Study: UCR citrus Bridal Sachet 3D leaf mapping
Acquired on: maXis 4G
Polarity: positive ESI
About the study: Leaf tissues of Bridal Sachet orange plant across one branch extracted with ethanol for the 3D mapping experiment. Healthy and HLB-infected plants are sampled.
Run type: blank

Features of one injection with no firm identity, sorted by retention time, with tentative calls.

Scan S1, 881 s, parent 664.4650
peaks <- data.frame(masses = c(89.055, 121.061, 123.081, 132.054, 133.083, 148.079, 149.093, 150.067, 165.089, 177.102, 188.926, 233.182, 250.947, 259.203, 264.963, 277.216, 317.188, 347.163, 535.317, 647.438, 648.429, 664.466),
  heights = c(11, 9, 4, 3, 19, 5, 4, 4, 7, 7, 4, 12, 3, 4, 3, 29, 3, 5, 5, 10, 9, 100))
Tentative composition C34H66NO11+. A better scan would help confirm this.

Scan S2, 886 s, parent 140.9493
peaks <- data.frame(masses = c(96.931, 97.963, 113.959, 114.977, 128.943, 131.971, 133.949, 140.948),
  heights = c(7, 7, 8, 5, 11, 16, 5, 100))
Likely inorganic or metal-containing ion. A better scan would help confirm this. (p = 0.73)

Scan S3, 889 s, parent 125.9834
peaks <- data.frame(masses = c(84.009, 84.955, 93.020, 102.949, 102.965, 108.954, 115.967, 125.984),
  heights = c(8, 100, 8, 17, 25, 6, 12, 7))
Likely inorganic or metal-containing ion. (p = 0.80)

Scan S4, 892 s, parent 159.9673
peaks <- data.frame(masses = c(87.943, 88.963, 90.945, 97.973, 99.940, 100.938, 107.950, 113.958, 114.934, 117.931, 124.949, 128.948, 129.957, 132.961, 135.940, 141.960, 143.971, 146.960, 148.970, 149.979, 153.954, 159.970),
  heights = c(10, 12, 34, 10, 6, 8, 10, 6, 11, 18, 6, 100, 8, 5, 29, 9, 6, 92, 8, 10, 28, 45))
Likely inorganic or metal-containing ion. (p = 0.80)

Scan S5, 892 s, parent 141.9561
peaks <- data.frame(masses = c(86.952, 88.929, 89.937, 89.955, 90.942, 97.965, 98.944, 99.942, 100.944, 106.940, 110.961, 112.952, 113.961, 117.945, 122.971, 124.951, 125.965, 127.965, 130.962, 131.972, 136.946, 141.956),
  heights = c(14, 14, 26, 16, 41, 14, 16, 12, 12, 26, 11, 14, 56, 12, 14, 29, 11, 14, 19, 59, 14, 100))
Likely inorganic or metal-containing ion. (p = 0.80)

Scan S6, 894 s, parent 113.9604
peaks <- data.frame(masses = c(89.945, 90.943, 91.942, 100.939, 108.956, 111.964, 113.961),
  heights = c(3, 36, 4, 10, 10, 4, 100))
Likely inorganic or metal-containing ion. (p = 0.80)

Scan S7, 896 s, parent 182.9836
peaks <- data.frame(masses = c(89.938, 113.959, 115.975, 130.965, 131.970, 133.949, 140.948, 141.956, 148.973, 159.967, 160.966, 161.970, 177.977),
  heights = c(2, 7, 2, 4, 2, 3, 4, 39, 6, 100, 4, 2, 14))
Likely inorganic or metal-containing ion. (p = 0.80)
